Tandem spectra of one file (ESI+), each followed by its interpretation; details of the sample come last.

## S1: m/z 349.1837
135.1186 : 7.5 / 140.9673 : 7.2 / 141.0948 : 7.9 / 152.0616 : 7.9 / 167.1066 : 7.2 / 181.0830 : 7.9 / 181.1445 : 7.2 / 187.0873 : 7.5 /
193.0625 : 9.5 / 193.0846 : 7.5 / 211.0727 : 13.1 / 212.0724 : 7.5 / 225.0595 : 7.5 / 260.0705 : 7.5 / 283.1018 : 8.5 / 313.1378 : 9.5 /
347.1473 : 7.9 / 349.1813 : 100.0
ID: Ion formula probably C14H30NaO8+. This ion alone may not settle the call. Retention 2.3 min.

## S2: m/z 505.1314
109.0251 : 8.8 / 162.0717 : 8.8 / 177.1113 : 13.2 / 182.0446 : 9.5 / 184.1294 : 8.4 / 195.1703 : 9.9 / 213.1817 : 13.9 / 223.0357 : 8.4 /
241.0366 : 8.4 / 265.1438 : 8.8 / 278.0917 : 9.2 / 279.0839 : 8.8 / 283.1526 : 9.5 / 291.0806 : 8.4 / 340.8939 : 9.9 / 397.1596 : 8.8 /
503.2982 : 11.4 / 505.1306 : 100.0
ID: Ion formula C22H26NaO12+; adduct and structure open. This ion alone may not settle the call. Retention 2.7 min.

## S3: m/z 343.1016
95.0516 : 3.4 / 105.0322 : 36.5 = C7H5O+ / 110.0697 : 4.1 / 127.0367 : 5.5 = C6H7O3+ / 153.0548 : 3.5 / 163.0746 : 100.0 = C10H11O2+ (loss of C5H8O7) / 163.1006 : 4.3 / 164.0789 : 11.2 /
181.0489 : 26.8 = C9H9O4+ (loss of C6H10O5) / 185.0596 : 4.3 = C12H9O2+ (loss of C3H10O7) / 192.1546 : 3.2 / 197.0747 : 3.3 / 197.1250 : 3.3 / 259.1691 : 3.8 / 323.1484 : 4.9 / 325.0902 : 6.2 = C15H17O8+ (loss of H2O) /
341.1545 : 6.2 / 341.1913 : 10.7
ID: Likely formula C15H20O10 ([M+H-H2O]+, ion C15H19O9+). A better scan would help confirm this. Retention 2.7 min.
Chance of each structure for C15H20O10 [M+H-H2O]+: COc1cc(C(=O)OCC2OC(O)C(O)C(O)C2O)cc(OC)c1O, p=0.42; Benzoic acid + 1O, 2MeO, O-Hex, COc1cc(C(=O)OC2OC(CO)C(O)C(O)C2O)cc(OC)c1O, p=0.08; COc1cc(C(=O)OC2C(O)OC(CO)C(O)C2O)cc(OC)c1O, p=0.04; COc1cc(C(=O)OCC(O)C(O)C(O)C(O)C=O)cc(OC)c1O (in silico), p=0.03; something else, p=0.43

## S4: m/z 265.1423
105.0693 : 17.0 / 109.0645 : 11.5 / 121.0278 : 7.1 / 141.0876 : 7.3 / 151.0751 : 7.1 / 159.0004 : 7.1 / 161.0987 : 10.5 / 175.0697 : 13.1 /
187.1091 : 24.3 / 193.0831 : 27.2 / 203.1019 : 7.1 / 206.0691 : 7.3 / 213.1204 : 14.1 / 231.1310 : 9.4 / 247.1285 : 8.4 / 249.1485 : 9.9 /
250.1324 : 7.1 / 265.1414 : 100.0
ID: Ion formula probably C15H21O4+. A better scan would help confirm this. Retention 2.5 min.

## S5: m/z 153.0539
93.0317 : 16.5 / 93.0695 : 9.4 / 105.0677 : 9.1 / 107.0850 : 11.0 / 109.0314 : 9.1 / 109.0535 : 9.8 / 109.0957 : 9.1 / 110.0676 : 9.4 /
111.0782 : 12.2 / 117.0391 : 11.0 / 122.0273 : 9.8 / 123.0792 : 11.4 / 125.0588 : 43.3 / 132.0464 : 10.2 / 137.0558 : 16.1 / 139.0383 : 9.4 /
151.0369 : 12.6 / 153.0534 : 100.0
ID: Ion formula probably C8H9O3+. Retention 2.2 min.

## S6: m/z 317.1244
104.0207 : 8.1 / 105.0325 : 39.5 = C7H5O+ / 124.0495 : 7.6 / 141.0475 : 7.3 / 149.0593 : 100.0 = C9H9O2+ (loss of C5H12O6) / 150.0631 : 17.5 / 153.0519 : 7.1 = C8H9O3+ (loss of C6H12O5) / 159.0863 : 6.8 /
171.0984 : 8.4 / 177.0908 : 40.3 = C11H13O2+ (loss of C3H8O6) / 178.0899 : 17.0 / 194.0585 : 14.9 / 197.0809 : 15.7 = C10H13O4+ (loss of C4H8O4) / 203.0276 : 7.9 / 209.0768 : 24.1 / 236.0637 : 7.3 /
263.0879 : 22.5 = C14H15O5+ (loss of 3 H2O) / 268.0684 : 7.6
ID: Likely formula C14H20O8 ([M+H]+, ion C14H21O8+). A better scan would help confirm this. Retention 2.2 min.

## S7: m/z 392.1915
115.0537 : 7.8 = C9H7+ / 117.0412 : 7.5 / 123.0440 : 7.8 = C7H7O2+ / 140.0575 : 7.5 / 166.0109 : 8.1 / 172.0592 : 17.1 / 182.0956 : 9.0 = C13H12N+ / 188.0566 : 7.8 = C8H6N5O+ /
193.0900 : 8.1 = C5H13N4O4+ (loss of C13H13NO) / 208.1014 : 8.1 = C5H14N5O4+ (loss of C13H12O) / 217.1165 : 8.7 = C9H17N2O4+ (loss of C9H9N3O) / 231.0962 : 7.8 = C9H15N2O5+ (loss of C9H11N3) / 235.0613 : 11.8 / 251.0455 : 11.5 / 260.1481 : 100.0 / 261.1524 : 26.4 /
311.0935 : 22.7 / 392.1921 : 62.1 = C18H26N5O5+ (precursor)
ID: Likely formula C18H25N5O5 ([M+H]+, ion C18H26N5O5+). Likely class: Purine nucleosides. A better scan would help confirm this. Retention 2.8 min.
Chance of each structure for C18H25N5O5 [M+H]+: CCCCCC(O)c1cnc2c3ncn(C4OC(CO)C(O)C4O)c3ncn12 (in silico), p=0.16; CCCCCC(O)C#Cc1nc(N)c2ncn(C3OC(CO)C(O)C3O)c2n1, p=0.09; something else, p=0.75

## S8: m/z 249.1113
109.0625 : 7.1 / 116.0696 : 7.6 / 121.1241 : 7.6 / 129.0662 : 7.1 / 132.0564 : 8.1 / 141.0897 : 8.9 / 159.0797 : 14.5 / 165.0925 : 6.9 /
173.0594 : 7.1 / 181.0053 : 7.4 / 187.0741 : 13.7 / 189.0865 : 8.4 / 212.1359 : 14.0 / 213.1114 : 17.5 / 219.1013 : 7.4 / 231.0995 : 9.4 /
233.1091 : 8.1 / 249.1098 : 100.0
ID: Ion formula probably C14H17O4+. Retention 2.5 min.

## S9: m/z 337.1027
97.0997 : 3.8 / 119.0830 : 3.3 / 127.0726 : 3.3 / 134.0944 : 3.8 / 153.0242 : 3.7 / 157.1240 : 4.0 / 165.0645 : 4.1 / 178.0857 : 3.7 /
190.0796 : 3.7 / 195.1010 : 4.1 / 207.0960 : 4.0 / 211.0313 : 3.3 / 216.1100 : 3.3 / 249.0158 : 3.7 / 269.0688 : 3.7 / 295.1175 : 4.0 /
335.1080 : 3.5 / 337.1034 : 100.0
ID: Ion formula probably C18H18NaO5+. This ion alone may not settle the call. Retention 2.3 min.

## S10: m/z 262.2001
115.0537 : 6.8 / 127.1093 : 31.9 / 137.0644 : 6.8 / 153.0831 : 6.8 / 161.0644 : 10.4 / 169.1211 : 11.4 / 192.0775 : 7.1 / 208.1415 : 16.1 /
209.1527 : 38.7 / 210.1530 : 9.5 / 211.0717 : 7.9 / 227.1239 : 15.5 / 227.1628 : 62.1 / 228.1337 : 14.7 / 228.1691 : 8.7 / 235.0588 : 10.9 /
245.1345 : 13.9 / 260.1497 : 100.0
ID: Ion formula C13H28NO4+; adduct and structure open. A better scan would help confirm this. Retention 2.8 min.

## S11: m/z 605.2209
137.0596 : 7.8 = C8H9O2+ / 145.0612 : 8.1 = C8H10NaO+ / 185.0451 : 7.5 = C8H9O5+ / 207.1015 : 8.4 = C12H15O3+ / 249.1076 : 21.2 = C12H18NaO4+ / 250.1090 : 14.8 / 265.1372 : 9.9 = C13H22NaO4+ / 267.1543 : 9.3 = C13H24NaO4+ /
268.1220 : 18.6 / 291.1127 : 13.6 / 293.1294 : 8.4 / 337.1091 : 10.4 / 365.1316 : 44.6 = C20H22NaO5+ / 366.1338 : 8.4 / 444.2444 : 8.1 / 451.6585 : 7.8 /
602.2049 : 12.2 / 605.2187 : 100.0 = C28H38NaO13+ (precursor)
ID: [M+Na]+ of C28H38O13; a weak lead is Lyoniresinol 9'-glucoside, COc1cc(C2c3c(cc(OC)c(O)c3OC)CC(CO)C2COC2OC(CO)C(O)C(O)C2O)cc(OC)c1O or something close to it. Retention 2.7 min.
Chance of each structure for C28H38O13 [M+Na]+: Lyoniresinol 9'-glucoside, COc1cc(C2c3c(cc(OC)c(O)c3OC)CC(CO)C2COC2OC(CO)C(O)C(O)C2O)cc(OC)c1O, p=0.57; something else, p=0.43

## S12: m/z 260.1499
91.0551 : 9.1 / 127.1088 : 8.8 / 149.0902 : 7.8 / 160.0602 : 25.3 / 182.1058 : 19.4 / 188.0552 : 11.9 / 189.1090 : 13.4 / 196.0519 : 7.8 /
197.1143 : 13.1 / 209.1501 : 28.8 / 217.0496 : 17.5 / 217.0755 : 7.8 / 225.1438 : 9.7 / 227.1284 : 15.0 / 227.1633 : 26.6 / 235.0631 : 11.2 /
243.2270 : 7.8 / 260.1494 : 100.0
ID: Ion formula probably C13H18N5O+. A better scan would help confirm this. Retention 2.9 min.

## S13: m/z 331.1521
105.0320 : 17.0 = C7H5O+ / 128.0628 : 7.4 / 137.0605 : 22.8 = C8H9O2+ (loss of C11H14O3) / 149.0579 : 100.0 = C9H9O2+ (loss of C10H14O3) / 149.0877 : 6.9 / 150.0610 : 9.8 / 151.0731 : 12.7 = C9H11O2+ (loss of C10H12O3) / 153.0470 : 6.9 /
209.1166 : 8.8 = C12H17O3+ (loss of C7H6O2) / 223.0737 : 7.7 / 238.0579 : 11.7 / 243.1321 : 8.0 / 265.0302 : 7.4 / 285.1087 : 12.2 = C17H17O4+ (loss of C2H6O) / 313.1357 : 14.3 / 329.1312 : 8.8 /
329.2164 : 29.2 / 331.1526 : 8.0 = C19H23O5+ (precursor)
ID: Likely formula C19H22O5 ([M+H]+, ion C19H23O5+). A better scan would help confirm this. Retention 2.7 min.

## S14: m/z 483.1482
110.0384 : 8.7 / 140.0470 : 10.5 / 151.0375 : 8.9 = C8H7O3+ / 153.0545 : 12.1 = C8H9O3+ / 181.0486 : 100.0 = C9H9O4+ / 182.0538 : 10.7 / 199.0598 : 15.9 = C9H11O5+ / 207.0656 : 6.1 = C11H11O4+ /
208.0727 : 6.0 / 231.0622 : 35.5 = C13H11O4+ / 241.0678 : 20.2 = C11H13O6+ / 249.0731 : 6.0 = C13H13O5+ / 265.1435 : 6.1 = C15H21O4+ / 283.0827 : 7.5 = C13H15O7+ / 283.1496 : 8.9 = C15H23O5+ (loss of C7H4O7) / 325.0910 : 21.4 = C15H17O8+ (loss of C7H10O4) /
326.0882 : 7.3 / 343.0999 : 7.9 = C15H19O9+ (loss of C7H8O3)
ID: [M+H]+ of C22H26O12; a weak lead is 4-Hydroxy-2-methoxyphenol 1-O-(6-O-syringoyl)glucoside, COc1cc(O)ccc1OC1OC(COC(=O)c2cc(OC)c(O)c(OC)c2)C(O)C(O)C1O or something close to it. Likely class: Tannins. Retention 2.8 min.
Chance of each structure for C22H26O12 [M+H]+: 4-Hydroxy-2-methoxyphenol 1-O-(6-O-syringoyl)glucoside, COc1cc(O)ccc1OC1OC(COC(=O)c2cc(OC)c(O)c(OC)c2)C(O)C(O)C1O, p=0.19; COc1cc(OC2OC(COC(=O)c3cc(OC)c(O)c(OC)c3)C(O)C(O)C2O)ccc1O, p=0.18; something else, p=0.63

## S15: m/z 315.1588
105.0326 : 40.1 = C7H5O+ / 131.0475 : 14.8 = C9H7O+ (loss of C10H16O3) / 131.0839 : 12.2 = C10H11+ (loss of C9H12O4) / 149.0594 : 100.0 = C9H9O2+ (loss of C10H14O2) / 150.0588 : 15.4 / 151.0395 : 12.8 = C8H7O3+ (loss of C11H16O) / 177.0885 : 51.2 = C11H13O2+ (loss of C8H10O2) / 178.0913 : 10.8 /
211.0741 : 28.8 = C14H11O2+ (loss of C5H12O2) / 212.0838 : 15.4 / 225.0879 : 12.2 = C15H13O2+ (loss of C4H10O2) / 233.1297 : 10.8 = C18H17+ (loss of CH6O4) / 237.0899 : 16.3 = C16H13O2+ (loss of C3H10O2) / 265.1402 : 10.8 = C15H21O4+ (loss of C4H2) / 279.1368 : 49.7 = C19H19O2+ (loss of 2 H2O) / 280.1395 : 22.7 /
313.1334 : 11.3 / 313.1588 : 31.1
ID: Ion formula probably C19H23O4+. Retention 2.7 min.

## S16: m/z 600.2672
159.0830 : 4.2 / 171.0773 : 5.0 / 173.0543 : 4.7 / 187.0767 : 9.9 / 189.0871 : 4.4 / 201.0505 : 4.5 / 204.0829 : 11.2 / 216.0767 : 5.9 /
219.0978 : 7.5 = C13H15O3+ / 231.0991 : 5.5 = C14H15O3+ / 249.1107 : 100.0 = C14H17O4+ / 250.1139 : 18.2 / 251.1283 : 7.1 = C14H19O4+ / 267.1204 : 43.4 = C14H19O5+ / 268.1260 : 11.3 / 269.1302 : 4.5 /
443.2225 : 4.6 = C22H35O9+ (loss of C6H7NO4) / 457.1893 : 4.5 = C18H33O13+ (loss of C10H9N)
ID: [M+NH4]+ of C28H38O13; a weak lead is Lyoniresinol 9'-glucoside, COc1cc(C2c3c(cc(OC)c(O)c3OC)CC(CO)C2COC2OC(CO)C(O)C(O)C2O)cc(OC)c1O or something close to it. Likely class: Lignan glycosides. Retention 2.7 min.
Chance of each structure for C28H38O13 [M+NH4]+: Lyoniresinol 9'-glucoside, COc1cc(C2c3c(cc(OC)c(O)c3OC)CC(CO)C2COC2OC(CO)C(O)C(O)C2O)cc(OC)c1O, p=0.54; Lyoniresinol 9-glucoside, COc1cc(C2c3c(cc(OC)c(O)c3OC)CC(COC3OC(CO)C(O)C(O)C3O)C2CO)cc(OC)c1O, p=0.17; something else, p=0.29

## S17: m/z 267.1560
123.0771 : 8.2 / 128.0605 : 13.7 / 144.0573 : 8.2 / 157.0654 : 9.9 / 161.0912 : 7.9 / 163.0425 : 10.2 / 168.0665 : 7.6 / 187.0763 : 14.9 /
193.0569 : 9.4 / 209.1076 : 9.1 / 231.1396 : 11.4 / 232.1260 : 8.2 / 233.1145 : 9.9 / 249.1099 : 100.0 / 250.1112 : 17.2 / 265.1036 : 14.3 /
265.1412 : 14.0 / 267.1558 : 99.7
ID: Ion formula probably C15H23O4+. A better scan would help confirm this. Retention 2.5 min.

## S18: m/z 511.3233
147.0652 : 2.9 / 151.0678 : 3.0 / 167.0688 : 3.7 / 171.0618 : 4.4 = C6H12NaO4+ / 181.0471 : 14.5 / 245.0784 : 2.9 / 249.1490 : 6.2 = C15H21O3+ / 257.1439 : 2.9 /
267.1546 : 100.0 / 268.1589 : 16.6 / 273.1162 : 4.2 / 314.1447 : 3.5 / 325.0863 : 4.2 / 330.0970 : 3.0 / 343.1103 : 4.1 / 346.1152 : 3.6 /
366.1446 : 3.0 / 391.1129 : 3.0
ID: Ion formula C26H48NaO8+; adduct and structure open. A better scan would help confirm this. Retention 2.9 min.

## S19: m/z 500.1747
105.0676 : 12.4 = C8H9+ / 123.0144 : 9.8 / 137.0620 : 8.6 / 137.0993 : 8.6 / 155.0722 : 7.9 / 161.0457 : 8.3 / 167.0646 : 7.9 / 181.0476 : 100.0 = C9H9O4+ /
182.0522 : 13.3 / 199.0574 : 23.5 = C9H11O5+ / 226.0506 : 8.6 = C13H8NO3+ / 265.1468 : 8.9 / 303.0880 : 9.5 / 306.1409 : 8.9 / 325.0853 : 14.3 / 343.1014 : 36.5 = C15H19O9+ (loss of C7H11NO3) /
436.1897 : 8.6 / 449.2746 : 9.2
ID: Likely formula C22H26O12 ([M+NH4]+, ion C22H30NO12+). A better scan would help confirm this. Retention 2.8 min.
Chance of each structure for C22H26O12 [M+NH4]+: 4-Hydroxy-2-methoxyphenol 1-O-(6-O-syringoyl)glucoside, COc1cc(O)ccc1OC1OC(COC(=O)c2cc(OC)c(O)c(OC)c2)C(O)C(O)C1O, p=0.30; COc1cc(OC2OC(COC(=O)c3cc(OC)c(O)c(OC)c3)C(O)C(O)C2O)ccc1O, p=0.11; COc1ccc(OC2OC(COC(=O)c3cc(OC)c(O)c(OC)c3)C(O)C(O)C2O)c(O)c1, p=0.07; something else, p=0.52

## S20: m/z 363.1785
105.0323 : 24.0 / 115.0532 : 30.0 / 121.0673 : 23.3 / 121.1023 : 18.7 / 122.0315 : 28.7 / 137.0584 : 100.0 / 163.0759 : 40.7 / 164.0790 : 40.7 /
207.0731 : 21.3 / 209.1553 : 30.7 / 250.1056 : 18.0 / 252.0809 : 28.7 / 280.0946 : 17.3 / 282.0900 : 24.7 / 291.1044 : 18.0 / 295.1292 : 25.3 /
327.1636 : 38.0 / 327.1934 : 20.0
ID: Ion formula probably C20H27O6+. Some main peaks are unassigned, so the spectrum may be mixed. Retention 2.9 min.

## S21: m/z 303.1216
122.0349 : 30.1 / 137.0581 : 100.0 = C8H9O2+ (loss of C9H10O3) / 152.0649 : 7.3 / 153.0644 : 7.0 / 206.1014 : 6.5 / 209.0672 : 7.5 / 225.0891 : 6.3 = C15H13O2+ (loss of C2H6O3) / 233.0629 : 6.3 /
243.0501 : 6.8 / 258.0564 : 6.3 / 258.0820 : 8.0 / 265.7200 : 6.3 / 267.1154 : 15.5 / 271.0616 : 6.8 / 273.1106 : 11.5 = C16H17O4+ (loss of CH2O) / 274.1176 : 9.3 /
285.1160 : 7.0 / 285.2737 : 7.3
ID: Ion formula probably C17H19O5+. Retention 2.2 min.

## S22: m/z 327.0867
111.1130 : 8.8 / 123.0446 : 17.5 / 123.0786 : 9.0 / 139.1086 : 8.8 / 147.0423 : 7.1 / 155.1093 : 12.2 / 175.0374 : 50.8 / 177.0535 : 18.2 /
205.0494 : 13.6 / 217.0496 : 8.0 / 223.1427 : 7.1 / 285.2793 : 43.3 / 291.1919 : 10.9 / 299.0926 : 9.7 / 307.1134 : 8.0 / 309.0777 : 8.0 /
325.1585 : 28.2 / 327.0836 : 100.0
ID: Ion formula probably C18H15O6+. Retention 2.6 min.

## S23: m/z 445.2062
105.0324 : 15.1 = C7H5O+ / 105.0709 : 10.4 = C8H9+ / 121.0629 : 10.4 = C8H9O+ / 142.0741 : 11.5 / 145.0493 : 9.0 = C6H9O4+ / 147.0782 : 12.6 = C10H11O+ / 153.0659 : 8.6 / 155.0499 : 9.7 = C11H7O+ /
173.1327 : 10.8 = C13H17+ / 189.1187 : 8.6 / 193.0831 : 12.2 = C11H13O3+ / 217.1210 : 16.6 = C14H17O2+ / 233.0753 : 11.2 / 247.1314 : 25.5 = C15H19O3+ (loss of C6H14O7) / 265.1413 : 100.0 = C15H21O4+ (loss of C6H12O6) / 266.1439 : 32.4 /
313.1166 : 9.7 / 327.0878 : 9.4
ID: [M+H]+ of C21H32O10; probably dihydrophaseic acid 4-O-glucoside, CC(C=CC1(O)C2(C)COC1(C)CC(OC1OC(CO)C(O)C(O)C1O)C2)=CC(=O)O or a near isomer. Retention 2.4 min.
Chance of each structure for C21H32O10 [M+H]+: dihydrophaseic acid 4-O-glucoside, CC(C=CC1(O)C2(C)COC1(C)CC(OC1OC(CO)C(O)C(O)C1O)C2)=CC(=O)O, p=0.83; something else, p=0.17

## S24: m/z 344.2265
105.0321 : 39.0 = C7H5O+ / 106.0356 : 5.8 / 107.0496 : 4.0 = C7H7O+ / 125.0569 : 3.7 / 133.0842 : 17.1 = C6H13O3+ / 149.0975 : 3.7 / 163.0739 : 100.0 = C10H11O2+ (loss of C4H23NO6) / 164.0764 : 24.1 /
185.0777 : 3.7 / 211.0949 : 6.0 / 217.0844 : 3.6 / 242.9946 : 5.7 / 243.0379 : 4.3 / 286.0588 : 3.7 / 318.1110 : 3.7 / 324.0746 : 3.7 /
327.1982 : 18.6 = C14H31O8+ (loss of NH3) / 328.2133 : 5.4
ID: [M+NH4]+ of C14H30O8, probably heptaethylene glycol, OCCOCCOCCOCCOCCOCCOCCO. Likely class: Organooxygen compounds. A better scan would help confirm this. Retention 2.3 min.
Chance of each structure for C14H30O8 [M+NH4]+: heptaethylene glycol, OCCOCCOCCOCCOCCOCCOCCO, p=0.84; something else, p=0.16

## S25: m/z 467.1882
117.0928 : 6.1 / 123.0396 : 6.1 = C5H8NaO2+ / 124.0406 : 7.2 / 153.1225 : 10.2 = C8H18NaO+ / 171.0956 : 6.4 / 181.0614 : 6.4 = C11H10NaO+ / 226.1134 : 6.9 / 249.1160 : 10.5 /
250.0646 : 6.1 / 250.1306 : 6.4 / 267.1541 : 11.1 = C13H24NaO4+ / 281.1314 : 10.2 = C13H22NaO5+ (loss of C8H10O5) / 283.1466 : 14.7 / 290.0875 : 6.4 / 316.0821 : 8.0 / 320.0959 : 8.3 /
465.6751 : 6.9 / 467.1855 : 100.0 = C21H32NaO10+ (precursor)
ID: [M+Na]+ of C21H32O10; a weak lead is dihydrophaseic acid 4-O-glucoside, CC(C=CC1(O)C2(C)COC1(C)CC(OC1OC(CO)C(O)C(O)C1O)C2)=CC(=O)O or something close to it. This ion alone may not settle the call. Retention 2.5 min.

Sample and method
Source: Homo sapiens
Acquired on: maXis
Material: skin swab
Study: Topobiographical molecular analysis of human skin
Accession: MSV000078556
